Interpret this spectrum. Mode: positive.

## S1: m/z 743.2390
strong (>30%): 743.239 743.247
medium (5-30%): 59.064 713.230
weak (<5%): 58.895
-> Neutral losses: CH2O to 713.230. Tentative composition C33H43O19+. RT = 315 s

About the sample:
Source: Homo sapiens
Preparation in this study: Plasma lipid extraction; UPLC (ACQUITY H-Class) coupled to TripleTOF 5600 mass spectrometer.
Clinical group: cervical intraepithelial neoplasia grade 1
Material: plasma
Project: Comparable plasma lipid changes in patients with high-grade cervical intraepithelial neoplasia and patients with cervical cancer
